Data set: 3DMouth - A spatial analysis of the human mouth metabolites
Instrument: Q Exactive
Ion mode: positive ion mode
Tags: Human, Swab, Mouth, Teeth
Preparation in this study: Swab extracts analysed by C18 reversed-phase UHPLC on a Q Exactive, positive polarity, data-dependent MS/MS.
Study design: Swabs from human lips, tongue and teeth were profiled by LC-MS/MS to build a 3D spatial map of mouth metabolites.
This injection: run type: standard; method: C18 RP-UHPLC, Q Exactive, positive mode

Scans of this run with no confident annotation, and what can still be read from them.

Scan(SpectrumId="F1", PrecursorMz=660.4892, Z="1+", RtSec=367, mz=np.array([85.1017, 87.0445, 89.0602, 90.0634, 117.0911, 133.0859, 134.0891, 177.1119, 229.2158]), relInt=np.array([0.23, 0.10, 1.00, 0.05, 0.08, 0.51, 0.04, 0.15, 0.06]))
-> Tentatively CCCCCCCCCCOCCOCCOCCOCCOCCOCCOCCOCCOCCOCCOCCO or a related isomer (C32H66O12, [M+NH4]+). Class: Organooxygen compounds. Confidence 0.59.
Annotated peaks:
- 229.2158 = C14H29O2+
- 177.1119 = C8H17O4+
- 133.0859 = C6H13O3+
- 117.0911 = C6H13O2+
- 89.0602 = C4H9O2+
- 87.0445 = C4H7O2+
- 85.1017 = C6H13+
Structure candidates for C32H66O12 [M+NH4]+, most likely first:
- CCCCCCCCCCOCCOCCOCCOCCOCCOCCOCCOCCOCCOCCOCCO 0.59
- other 0.41

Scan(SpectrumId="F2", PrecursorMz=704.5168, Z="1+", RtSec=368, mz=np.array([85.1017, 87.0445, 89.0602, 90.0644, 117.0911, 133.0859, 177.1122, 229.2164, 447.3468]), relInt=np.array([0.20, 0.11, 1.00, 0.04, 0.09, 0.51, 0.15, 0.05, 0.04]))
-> Tentatively CCCCCCCCCCOCCOCCOCCOCCOCCOCCOCCOCCOCCOCCOCCOCCO or a related isomer (C34H70O13, [M+NH4]+). Class: Organooxygen compounds. Confidence 0.54.
Annotated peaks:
- 229.2164 = C14H29O2+
- 177.1122 = C8H17O4+
- 133.0859 = C6H13O3+
- 117.0911 = C6H13O2+
- 89.0602 = C4H9O2+
- 87.0445 = C4H7O2+
- 85.1017 = C6H13+
Structure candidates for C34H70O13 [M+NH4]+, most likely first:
- CCCCCCCCCCOCCOCCOCCOCCOCCOCCOCCOCCOCCOCCOCCOCCO 0.54
- other 0.46

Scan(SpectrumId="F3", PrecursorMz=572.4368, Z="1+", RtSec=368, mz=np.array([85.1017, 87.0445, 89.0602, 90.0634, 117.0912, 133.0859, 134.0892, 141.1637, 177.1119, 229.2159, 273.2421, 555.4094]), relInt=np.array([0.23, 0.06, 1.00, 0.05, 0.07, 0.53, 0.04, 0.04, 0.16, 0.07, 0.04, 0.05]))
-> Tentatively CCCCCCCCCCOCCOCCOCCOCCOCCOCCOCCOCCOCCO or a related isomer (C28H58O10, [M+NH4]+). Class: Organooxygen compounds. Confidence 0.52.
Annotated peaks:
- 555.4094 = C28H59O10+ loss of NH3
- 273.2421 = C16H33O3+
- 229.2159 = C14H29O2+
- 177.1119 = C8H17O4+
- 141.1637 = C10H21+
- 133.0859 = C6H13O3+
- 117.0912 = C6H13O2+
- 89.0602 = C4H9O2+
- 87.0445 = C4H7O2+
- 85.1017 = C6H13+
Structure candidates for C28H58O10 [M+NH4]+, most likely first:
- CCCCCCCCCCOCCOCCOCCOCCOCCOCCOCCOCCOCCO 0.52
- CC(C)CCCCCCCOCCOCCOCCOCCOCCOCCOCCOCCOCCO 0.04
- other 0.44

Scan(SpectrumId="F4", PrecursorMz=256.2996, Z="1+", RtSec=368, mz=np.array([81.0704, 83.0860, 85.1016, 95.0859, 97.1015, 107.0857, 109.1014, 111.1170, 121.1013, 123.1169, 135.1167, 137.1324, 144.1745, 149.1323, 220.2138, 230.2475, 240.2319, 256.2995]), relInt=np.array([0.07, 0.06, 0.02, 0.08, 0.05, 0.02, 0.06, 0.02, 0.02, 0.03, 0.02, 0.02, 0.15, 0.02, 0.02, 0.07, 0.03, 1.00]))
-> Composition C17H38N+; not identified further.

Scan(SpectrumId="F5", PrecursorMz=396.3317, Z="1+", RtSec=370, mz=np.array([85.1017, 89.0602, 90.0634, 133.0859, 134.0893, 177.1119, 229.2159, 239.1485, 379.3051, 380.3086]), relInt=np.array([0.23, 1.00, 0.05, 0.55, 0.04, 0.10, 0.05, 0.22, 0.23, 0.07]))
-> Tentatively 2-[2-[2-[2-(2-decoxyethoxy)ethoxy]ethoxy]ethoxy]ethanol, CCCCCCCCCCOCCOCCOCCOCCOCCO or a related isomer (C20H42O6, [M+NH4]+). Class: Organooxygen compounds. Confidence 0.51.
Annotated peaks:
- 379.3051 = C20H43O6+ loss of NH3
- 239.1485 = C10H23O6+
- 177.1119 = C8H17O4+
- 133.0859 = C6H13O3+
- 89.0602 = C4H9O2+
- 85.1017 = C6H13+
Structure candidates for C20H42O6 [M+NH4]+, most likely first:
- 2-[2-[2-[2-(2-decoxyethoxy)ethoxy]ethoxy]ethoxy]ethanol, CCCCCCCCCCOCCOCCOCCOCCOCCO 0.51
- CCCCC(C)CCCCOCCOCCOCCOCCOCCO 0.06
- CCCCCCC(C)CCOCCOCCOCCOCCOCCO 0.05
- CC(C)CCCCCCCOCCOCCOCCOCCOCCO 0.04
- CCCCCC(C)CCCOCCOCCOCCOCCOCCO 0.04
- other 0.30

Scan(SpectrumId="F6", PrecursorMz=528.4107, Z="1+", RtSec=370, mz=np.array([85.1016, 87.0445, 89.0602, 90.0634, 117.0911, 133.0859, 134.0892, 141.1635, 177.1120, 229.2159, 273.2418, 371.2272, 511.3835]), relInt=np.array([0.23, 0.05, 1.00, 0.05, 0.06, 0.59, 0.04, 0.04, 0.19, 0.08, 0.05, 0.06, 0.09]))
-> Tentatively CCCCCCCCCCOCCOCCOCCOCCOCCOCCOCCOCCO or a related isomer (C26H54O9, [M+NH4]+). Class: Organooxygen compounds. Confidence 0.69.
Annotated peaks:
- 511.3835 = C26H55O9+ loss of NH3
- 371.2272 = C16H35O9+
- 273.2418 = C16H33O3+
- 229.2159 = C14H29O2+
- 177.1120 = C8H17O4+
- 141.1635 = C10H21+
- 133.0859 = C6H13O3+
- 117.0911 = C6H13O2+
- 89.0602 = C4H9O2+
- 87.0445 = C4H7O2+
- 85.1016 = C6H13+
Structure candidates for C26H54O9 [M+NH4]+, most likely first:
- CCCCCCCCCCOCCOCCOCCOCCOCCOCCOCCOCCO 0.69
- other 0.31

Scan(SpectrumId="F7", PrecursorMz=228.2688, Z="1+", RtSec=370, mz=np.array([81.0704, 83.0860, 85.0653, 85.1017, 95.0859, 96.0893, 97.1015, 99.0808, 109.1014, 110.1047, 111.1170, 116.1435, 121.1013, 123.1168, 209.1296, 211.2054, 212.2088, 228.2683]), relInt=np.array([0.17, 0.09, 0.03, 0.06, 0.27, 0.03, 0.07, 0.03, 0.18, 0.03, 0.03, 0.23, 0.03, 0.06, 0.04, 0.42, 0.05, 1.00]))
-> Composition C15H34N+; not identified further.

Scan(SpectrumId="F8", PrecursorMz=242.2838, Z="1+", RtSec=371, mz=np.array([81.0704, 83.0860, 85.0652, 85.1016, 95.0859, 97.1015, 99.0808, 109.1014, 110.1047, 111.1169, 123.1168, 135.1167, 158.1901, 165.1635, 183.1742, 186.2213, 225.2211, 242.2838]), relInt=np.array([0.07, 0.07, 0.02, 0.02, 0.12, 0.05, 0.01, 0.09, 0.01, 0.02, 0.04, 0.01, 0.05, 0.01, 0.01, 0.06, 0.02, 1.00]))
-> Composition C16H36N+; not identified further.

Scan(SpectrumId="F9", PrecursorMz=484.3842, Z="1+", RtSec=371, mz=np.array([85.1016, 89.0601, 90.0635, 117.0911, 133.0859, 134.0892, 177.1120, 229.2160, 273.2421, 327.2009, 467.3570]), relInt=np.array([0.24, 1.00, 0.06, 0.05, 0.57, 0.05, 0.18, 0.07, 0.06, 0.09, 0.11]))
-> Tentatively CCCCCCCCCCOCCOCCOCCOCCOCCOCCOCCO or a related isomer (C24H50O8, [M+NH4]+). Class: Organooxygen compounds. Confidence 0.66.
Annotated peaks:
- 467.3570 = C24H51O8+ loss of NH3
- 327.2009 = C14H31O8+
- 229.2160 = C14H29O2+
- 177.1120 = C8H17O4+
- 133.0859 = C6H13O3+
- 117.0911 = C6H13O2+
- 89.0601 = C4H9O2+
- 85.1016 = C6H13+
Structure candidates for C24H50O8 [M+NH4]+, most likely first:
- CCCCCCCCCCOCCOCCOCCOCCOCCOCCOCCO 0.66
- other 0.34

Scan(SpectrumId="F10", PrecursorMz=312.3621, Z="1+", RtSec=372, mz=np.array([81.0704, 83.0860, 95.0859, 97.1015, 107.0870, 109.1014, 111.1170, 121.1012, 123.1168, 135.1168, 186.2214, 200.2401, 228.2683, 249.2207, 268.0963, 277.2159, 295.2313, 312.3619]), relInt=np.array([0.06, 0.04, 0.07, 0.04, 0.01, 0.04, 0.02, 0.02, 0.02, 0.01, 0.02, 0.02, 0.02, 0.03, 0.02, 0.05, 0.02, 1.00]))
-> Best ion formula, uncertain: C21H46N+.

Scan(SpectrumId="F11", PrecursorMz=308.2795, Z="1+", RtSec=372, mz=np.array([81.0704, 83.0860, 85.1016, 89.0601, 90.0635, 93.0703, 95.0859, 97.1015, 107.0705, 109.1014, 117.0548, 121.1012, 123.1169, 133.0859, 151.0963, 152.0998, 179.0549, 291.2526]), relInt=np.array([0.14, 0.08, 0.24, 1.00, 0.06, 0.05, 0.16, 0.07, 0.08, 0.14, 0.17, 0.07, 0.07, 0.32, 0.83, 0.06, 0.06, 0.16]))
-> Tentatively 2-[2-(2-decoxyethoxy)ethoxy]ethanol, CCCCCCCCCCOCCOCCOCCO or a related isomer (C16H34O4, [M+NH4]+). Class: Organooxygen compounds. Confidence 0.52.
Annotated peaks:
- 291.2526 = C16H35O4+ loss of NH3
- 151.0963 = C6H15O4+
- 121.1012 = C9H13+
- 117.0548 = C5H9O3+
- 109.1014 = C8H13+
- 107.0705 = C4H11O3+
- 97.1015 = C7H13+
- 95.0859 = C7H11+
- 93.0703 = C7H9+
- 85.1016 = C6H13+
- 83.0860 = C6H11+
- 81.0704 = C6H9+
Structure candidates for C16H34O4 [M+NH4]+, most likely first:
- 2-[2-(2-decoxyethoxy)ethoxy]ethanol, CCCCCCCCCCOCCOCCOCCO 0.52
- 2-[2-[2-(8-methylnonoxy)ethoxy]ethoxy]ethanol, CC(C)CCCCCCCOCCOCCOCCO 0.11
- other 0.37

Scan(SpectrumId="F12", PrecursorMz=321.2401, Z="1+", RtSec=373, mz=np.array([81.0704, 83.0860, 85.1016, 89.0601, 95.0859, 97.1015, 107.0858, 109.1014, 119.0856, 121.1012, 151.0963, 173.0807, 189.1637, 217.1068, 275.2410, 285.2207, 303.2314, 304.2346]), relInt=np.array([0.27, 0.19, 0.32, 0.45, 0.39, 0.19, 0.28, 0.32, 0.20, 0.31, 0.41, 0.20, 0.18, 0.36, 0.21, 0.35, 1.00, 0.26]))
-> Neutral losses: H2O to 303.2314, 2 H2O to 285.2207. Fragments with one fitting formula: 121.1012 C9H13+, 119.0856 C9H11+, 109.1014 C8H13+, 107.0858 C8H11+, 97.1015 C7H13+, 95.0859 C7H11+, 89.0601 C4H9O2+, 85.1016 C6H13+, 83.0860 C6H11+, 81.0704 C6H9+. Commonly read as 89.0601 (polyethylene glycol unit), though other structures fit.

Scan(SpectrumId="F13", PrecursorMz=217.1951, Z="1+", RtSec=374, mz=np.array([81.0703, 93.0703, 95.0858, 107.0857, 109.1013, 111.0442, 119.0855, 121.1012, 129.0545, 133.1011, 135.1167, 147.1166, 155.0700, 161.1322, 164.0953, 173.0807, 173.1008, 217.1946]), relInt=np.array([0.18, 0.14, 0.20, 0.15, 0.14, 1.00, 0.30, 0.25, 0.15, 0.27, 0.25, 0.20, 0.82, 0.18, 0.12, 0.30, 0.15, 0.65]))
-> Best ion formula, uncertain: C16H25+. Confidence 0.81.
Annotated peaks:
- 217.1946 = precursor
- 161.1322 = C12H17+ loss of C4H8
- 147.1166 = C11H15+ loss of C5H10
- 135.1167 = C10H15+ loss of C6H10
- 133.1011 = C10H13+ loss of C6H12
- 121.1012 = C9H13+ loss of C7H12
- 119.0855 = C9H11+ loss of C7H14
- 109.1013 = C8H13+
- 107.0857 = C8H11+
- 95.0858 = C7H11+
- 93.0703 = C7H9+
- 81.0703 = C6H9+

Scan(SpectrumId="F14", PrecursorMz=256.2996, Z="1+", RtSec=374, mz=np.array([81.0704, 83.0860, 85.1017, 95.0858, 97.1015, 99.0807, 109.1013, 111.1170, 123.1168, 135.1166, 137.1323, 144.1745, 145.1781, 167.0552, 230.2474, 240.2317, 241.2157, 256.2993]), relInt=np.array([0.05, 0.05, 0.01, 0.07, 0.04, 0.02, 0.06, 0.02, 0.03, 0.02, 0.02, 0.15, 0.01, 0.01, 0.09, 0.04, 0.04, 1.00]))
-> Composition C17H38N+; not identified further.

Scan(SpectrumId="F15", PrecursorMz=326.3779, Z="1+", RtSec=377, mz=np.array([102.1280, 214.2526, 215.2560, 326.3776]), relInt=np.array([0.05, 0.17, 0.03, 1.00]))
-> Best ion formula, uncertain: C22H48N+. Confidence 0.77.
Annotated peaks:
- 326.3776 = precursor
- 214.2526 = C14H32N+
- 102.1280 = C6H16N+

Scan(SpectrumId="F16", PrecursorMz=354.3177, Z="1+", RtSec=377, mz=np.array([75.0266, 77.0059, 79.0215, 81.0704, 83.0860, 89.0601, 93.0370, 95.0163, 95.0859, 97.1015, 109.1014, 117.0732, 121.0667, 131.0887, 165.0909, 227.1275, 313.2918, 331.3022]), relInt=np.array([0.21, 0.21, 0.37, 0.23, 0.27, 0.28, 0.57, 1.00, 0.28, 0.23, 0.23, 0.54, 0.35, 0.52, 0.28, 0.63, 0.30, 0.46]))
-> Fragments with one fitting formula: 109.1014 C8H13+, 97.1015 C7H13+, 95.0859 C7H11+, 89.0601 C4H9O2+, 83.0860 C6H11+, 81.0704 C6H9+. Commonly read as 89.0601 (polyethylene glycol unit), though other structures fit.

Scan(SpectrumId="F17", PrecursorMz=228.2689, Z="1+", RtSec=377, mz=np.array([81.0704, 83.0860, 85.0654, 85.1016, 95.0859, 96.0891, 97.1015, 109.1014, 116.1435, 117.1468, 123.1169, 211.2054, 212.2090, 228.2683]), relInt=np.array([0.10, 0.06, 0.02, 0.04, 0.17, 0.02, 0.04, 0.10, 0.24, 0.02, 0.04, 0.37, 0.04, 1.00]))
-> Composition C15H34N+; not identified further.

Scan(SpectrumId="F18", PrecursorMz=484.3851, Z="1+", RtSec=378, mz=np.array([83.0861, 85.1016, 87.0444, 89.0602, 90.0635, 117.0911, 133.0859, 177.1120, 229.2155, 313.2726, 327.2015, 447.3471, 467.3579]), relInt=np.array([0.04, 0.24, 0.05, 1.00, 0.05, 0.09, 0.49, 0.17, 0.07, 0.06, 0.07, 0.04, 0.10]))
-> Tentatively CCCCCCCCCCOCCOCCOCCOCCOCCOCCOCCO or a related isomer (C24H50O8, [M+NH4]+). Class: Organooxygen compounds. Confidence 0.65.
Annotated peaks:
- 467.3579 = C24H51O8+ loss of NH3
- 327.2015 = C14H31O8+
- 177.1120 = C8H17O4+
- 133.0859 = C6H13O3+
- 117.0911 = C6H13O2+
- 89.0602 = C4H9O2+
- 87.0444 = C4H7O2+
- 85.1016 = C6H13+
- 83.0861 = C6H11+
Structure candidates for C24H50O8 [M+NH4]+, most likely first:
- CCCCCCCCCCOCCOCCOCCOCCOCCOCCOCCO 0.65
- other 0.35

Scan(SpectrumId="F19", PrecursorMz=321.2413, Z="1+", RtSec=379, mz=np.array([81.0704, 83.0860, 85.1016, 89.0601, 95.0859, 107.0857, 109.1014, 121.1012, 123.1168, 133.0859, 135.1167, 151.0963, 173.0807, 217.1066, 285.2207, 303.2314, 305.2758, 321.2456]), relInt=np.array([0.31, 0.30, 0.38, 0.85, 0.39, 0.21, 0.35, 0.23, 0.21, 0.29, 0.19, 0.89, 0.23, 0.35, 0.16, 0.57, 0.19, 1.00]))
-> Neutral losses: H2O to 303.2314, 2 H2O to 285.2207. Fragments with one fitting formula: 135.1167 C10H15+, 133.0859 C6H13O3+, 121.1012 C9H13+, 109.1014 C8H13+, 107.0857 C8H11+, 95.0859 C7H11+, 89.0601 C4H9O2+, 85.1016 C6H13+, 83.0860 C6H11+, 81.0704 C6H9+. Commonly read as 133.0859 (polyethylene glycol unit), 89.0601 (polyethylene glycol unit), though other structures fit.

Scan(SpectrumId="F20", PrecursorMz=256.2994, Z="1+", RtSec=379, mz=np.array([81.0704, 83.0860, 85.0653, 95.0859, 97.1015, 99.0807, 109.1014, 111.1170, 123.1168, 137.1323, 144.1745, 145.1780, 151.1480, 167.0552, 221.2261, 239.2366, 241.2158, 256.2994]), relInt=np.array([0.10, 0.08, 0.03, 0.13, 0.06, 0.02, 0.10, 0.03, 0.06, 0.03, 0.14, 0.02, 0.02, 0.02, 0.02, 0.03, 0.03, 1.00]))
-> Composition C17H38N+; not identified further. This scan alone may not settle the call.

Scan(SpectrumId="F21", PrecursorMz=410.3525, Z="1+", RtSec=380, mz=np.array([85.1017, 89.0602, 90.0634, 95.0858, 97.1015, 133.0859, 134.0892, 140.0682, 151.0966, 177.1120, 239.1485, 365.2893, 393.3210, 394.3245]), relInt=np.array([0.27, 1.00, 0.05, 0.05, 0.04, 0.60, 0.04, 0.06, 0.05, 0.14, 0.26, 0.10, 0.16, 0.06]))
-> Fragments with one fitting formula: 133.0859 C6H13O3+, 89.0602 C4H9O2+, 85.1017 C6H13+. Commonly read as 133.0859 (polyethylene glycol unit), 89.0602 (polyethylene glycol unit), though other structures fit.

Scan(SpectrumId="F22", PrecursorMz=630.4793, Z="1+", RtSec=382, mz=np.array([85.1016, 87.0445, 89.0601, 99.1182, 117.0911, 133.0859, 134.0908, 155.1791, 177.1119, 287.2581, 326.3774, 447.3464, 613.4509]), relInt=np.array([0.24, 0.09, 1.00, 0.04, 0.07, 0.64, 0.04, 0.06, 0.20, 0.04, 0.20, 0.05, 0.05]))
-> Tentatively CCCCCCCCCCCOCCOCCOCCOCCOCCOCCOCCOCCOCCOCCO or a related isomer (C31H64O11, [M+NH4]+). Class: Organooxygen compounds. Confidence 0.57.
Annotated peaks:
- 613.4509 = C31H65O11+ loss of NH3
- 326.3774 = C22H48N+
- 287.2581 = C17H35O3+
- 177.1119 = C8H17O4+
- 155.1791 = C11H23+
- 133.0859 = C6H13O3+
- 117.0911 = C6H13O2+
- 89.0601 = C4H9O2+
- 87.0445 = C4H7O2+
- 85.1016 = C6H13+
Structure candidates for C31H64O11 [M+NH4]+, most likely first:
- CCCCCCCCCCCOCCOCCOCCOCCOCCOCCOCCOCCOCCOCCO 0.57
- other 0.43

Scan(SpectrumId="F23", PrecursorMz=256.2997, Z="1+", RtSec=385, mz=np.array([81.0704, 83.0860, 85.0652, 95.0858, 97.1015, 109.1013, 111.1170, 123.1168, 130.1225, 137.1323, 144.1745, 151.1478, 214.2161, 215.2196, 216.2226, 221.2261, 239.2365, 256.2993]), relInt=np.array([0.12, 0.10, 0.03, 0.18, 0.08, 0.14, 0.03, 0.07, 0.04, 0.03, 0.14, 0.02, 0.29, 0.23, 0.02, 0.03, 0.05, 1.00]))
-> Composition C17H38N+; not identified further. This scan alone may not settle the call.

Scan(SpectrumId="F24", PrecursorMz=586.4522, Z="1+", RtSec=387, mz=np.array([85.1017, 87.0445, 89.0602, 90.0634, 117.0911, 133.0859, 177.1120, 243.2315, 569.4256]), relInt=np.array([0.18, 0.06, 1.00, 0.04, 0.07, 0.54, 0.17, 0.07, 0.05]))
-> Tentatively CCCCCCCCCCCOCCOCCOCCOCCOCCOCCOCCOCCOCCO or a related isomer (C29H60O10, [M+NH4]+). Class: Organooxygen compounds. Confidence 0.60.
Annotated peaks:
- 569.4256 = C29H61O10+ loss of NH3
- 243.2315 = C15H31O2+
- 177.1120 = C8H17O4+
- 133.0859 = C6H13O3+
- 117.0911 = C6H13O2+
- 89.0602 = C4H9O2+
- 87.0445 = C4H7O2+
- 85.1017 = C6H13+
Structure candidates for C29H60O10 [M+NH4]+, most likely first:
- CCCCCCCCCCCOCCOCCOCCOCCOCCOCCOCCOCCOCCO 0.60
- other 0.40

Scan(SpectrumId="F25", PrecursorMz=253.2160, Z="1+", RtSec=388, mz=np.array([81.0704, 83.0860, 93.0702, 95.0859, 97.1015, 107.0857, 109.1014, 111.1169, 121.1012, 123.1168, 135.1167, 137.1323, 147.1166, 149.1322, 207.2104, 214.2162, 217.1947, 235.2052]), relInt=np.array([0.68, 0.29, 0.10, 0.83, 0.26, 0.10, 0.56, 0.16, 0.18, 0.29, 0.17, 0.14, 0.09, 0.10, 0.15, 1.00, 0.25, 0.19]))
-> Composition C16H29O2+; not identified further. Class: Fatty Acyls. Confidence 1.00.
Annotated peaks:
- 235.2052 = C16H27O+ loss of H2O
- 217.1947 = C16H25+ loss of 2 H2O
- 207.2104 = C15H27+ loss of CH2O2
- 149.1322 = C11H17+
- 137.1323 = C10H17+
- 135.1167 = C10H15+
- 121.1012 = C9H13+
- 111.1169 = C8H15+
- 109.1014 = C8H13+
- 107.0857 = C8H11+
- 97.1015 = C7H13+
- 95.0859 = C7H11+
- 93.0702 = C7H9+
- 83.0860 = C6H11+
- 81.0704 = C6H9+
